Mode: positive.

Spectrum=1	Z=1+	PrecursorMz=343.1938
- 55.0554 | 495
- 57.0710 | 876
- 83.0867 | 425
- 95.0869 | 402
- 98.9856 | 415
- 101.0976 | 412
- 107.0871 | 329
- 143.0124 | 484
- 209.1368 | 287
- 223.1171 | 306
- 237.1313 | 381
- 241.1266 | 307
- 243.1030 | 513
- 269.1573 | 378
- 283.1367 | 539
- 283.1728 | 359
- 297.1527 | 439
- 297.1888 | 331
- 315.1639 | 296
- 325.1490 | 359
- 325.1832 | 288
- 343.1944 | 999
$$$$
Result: Mass differences fit H2O to 325.1832, CH2O2 to 297.1888, C2H6O to 297.1527, C2H4O2 to 283.1728. RT 516 s.

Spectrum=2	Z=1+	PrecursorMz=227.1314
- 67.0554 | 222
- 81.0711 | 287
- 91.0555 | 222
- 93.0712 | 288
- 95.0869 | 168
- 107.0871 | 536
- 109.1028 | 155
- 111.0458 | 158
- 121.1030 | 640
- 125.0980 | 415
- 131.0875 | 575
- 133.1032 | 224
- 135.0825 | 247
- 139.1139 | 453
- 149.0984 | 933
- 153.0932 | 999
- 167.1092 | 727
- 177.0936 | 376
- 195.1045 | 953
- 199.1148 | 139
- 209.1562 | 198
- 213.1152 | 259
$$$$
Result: Mass differences fit CH4O to 195.1045, C2H4O2 to 167.1092. RT 515 s.

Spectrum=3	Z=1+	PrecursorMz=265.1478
- 95.0870 | 161
- 119.0873 | 233
- 121.0667 | 156
- 121.1030 | 237
- 133.1032 | 192
- 145.1034 | 259 <C8H17S+>
- 159.0829 | 160 <C8H15OS+>
- 159.1191 | 281 <C9H19S+>
- 161.0984 | 176 <C8H17OS+>
- 163.1142 | 190 <C8H19OS+>
- 173.0988 | 165 <C9H17OS+ (C3H8O3 lost)>
- 177.0936 | 172 <C8H17O2S+ (C4H8O2 lost)>
- 177.1300 | 205 <C9H21OS+ (C3H4O3 lost)>
- 187.1146 | 415 <C10H19OS+ (C2H6O3 lost)>
- 189.0939 | 171 <C9H17O2S+ (C3H8O2 lost)>
- 191.1096 | 247 <C9H19O2S+ (C3H6O2 lost)>
- 205.0894 | 207 <C9H17O3S+ (C3H8O lost)>
- 205.1254 | 626 <C10H21O2S+ (C2H4O2 lost)>
- 219.1411 | 305 <C11H23O2S+ (CH2O2 lost)>
- 233.1205 | 814 <C11H21O3S+ (CH4O lost)>
- 247.1360 | 234 <C12H23O3S+ (H2O lost)>
- 265.1468 | 999 <precursor>
$$$$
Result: Ion formula probably C12H25O4S+. Estimated probability 0.60. RT 513 s.

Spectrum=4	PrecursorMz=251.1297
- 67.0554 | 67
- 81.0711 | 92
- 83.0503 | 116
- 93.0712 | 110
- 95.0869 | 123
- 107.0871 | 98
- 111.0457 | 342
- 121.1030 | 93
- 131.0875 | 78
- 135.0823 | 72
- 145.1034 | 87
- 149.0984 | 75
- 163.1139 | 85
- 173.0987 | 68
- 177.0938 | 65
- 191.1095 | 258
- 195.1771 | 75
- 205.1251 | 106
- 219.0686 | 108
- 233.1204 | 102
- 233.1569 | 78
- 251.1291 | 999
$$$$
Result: Mass differences fit CH2O2 to 205.1251, C2H4O2 to 191.1095. RT 512 s.

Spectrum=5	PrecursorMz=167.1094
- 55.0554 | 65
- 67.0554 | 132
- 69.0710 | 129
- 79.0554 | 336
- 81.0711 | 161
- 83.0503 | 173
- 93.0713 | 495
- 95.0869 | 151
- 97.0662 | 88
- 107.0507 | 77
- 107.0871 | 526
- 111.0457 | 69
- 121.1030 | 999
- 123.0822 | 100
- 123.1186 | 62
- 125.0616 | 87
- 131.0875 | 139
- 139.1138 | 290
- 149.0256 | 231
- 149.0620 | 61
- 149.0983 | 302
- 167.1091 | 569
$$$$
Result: Mass differences fit H2O to 149.0983, CO to 139.1138, CH2O2 to 121.1030, C2H4O2 to 107.0871. RT 515 s.

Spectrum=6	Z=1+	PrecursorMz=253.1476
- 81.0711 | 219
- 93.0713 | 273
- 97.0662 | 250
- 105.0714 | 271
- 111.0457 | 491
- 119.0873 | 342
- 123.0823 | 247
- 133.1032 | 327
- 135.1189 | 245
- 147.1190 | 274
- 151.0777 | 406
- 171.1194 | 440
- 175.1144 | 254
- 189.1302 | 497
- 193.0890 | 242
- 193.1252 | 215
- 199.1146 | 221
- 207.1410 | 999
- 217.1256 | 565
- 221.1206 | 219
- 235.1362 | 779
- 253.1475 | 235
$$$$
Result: Mass differences fit H2O to 235.1362, CH4O to 221.1206, 2 H2O to 217.1256, CH2O2 to 207.1410. RT 514 s.

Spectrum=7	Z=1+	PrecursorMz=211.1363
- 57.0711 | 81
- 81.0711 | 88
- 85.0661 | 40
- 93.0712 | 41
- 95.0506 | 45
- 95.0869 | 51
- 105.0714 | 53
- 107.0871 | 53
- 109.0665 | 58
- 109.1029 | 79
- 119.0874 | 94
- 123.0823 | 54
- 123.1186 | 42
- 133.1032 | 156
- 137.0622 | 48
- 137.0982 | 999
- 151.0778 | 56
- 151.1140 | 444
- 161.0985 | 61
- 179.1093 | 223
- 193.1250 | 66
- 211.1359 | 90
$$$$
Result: Mass differences fit CH4O to 179.1093, C2H4O2 to 151.1140. RT 511 s.

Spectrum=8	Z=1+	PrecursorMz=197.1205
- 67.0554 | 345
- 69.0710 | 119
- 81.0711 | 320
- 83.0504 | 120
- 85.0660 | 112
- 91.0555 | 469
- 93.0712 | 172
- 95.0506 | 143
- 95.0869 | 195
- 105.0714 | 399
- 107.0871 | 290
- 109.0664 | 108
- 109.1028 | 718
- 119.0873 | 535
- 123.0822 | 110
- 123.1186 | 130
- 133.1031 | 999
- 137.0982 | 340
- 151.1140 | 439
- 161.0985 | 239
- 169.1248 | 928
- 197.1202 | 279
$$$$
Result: Mass differences fit CO to 169.1248, 2 H2O to 161.0985, CH2O2 to 151.1140, C2H4O2 to 137.0982. RT 515 s.

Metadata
Source given for the study: environmental samples
Preparation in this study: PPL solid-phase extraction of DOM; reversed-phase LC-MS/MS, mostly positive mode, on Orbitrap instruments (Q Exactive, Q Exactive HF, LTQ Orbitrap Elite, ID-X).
This injection: extract: PPL solid-phase extraction; material: marine dissolved organic matter, PPL extract; method: laboratory 16
Title: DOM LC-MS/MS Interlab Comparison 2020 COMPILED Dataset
Keywords: Dissolved Organic Matter, interlab comparison
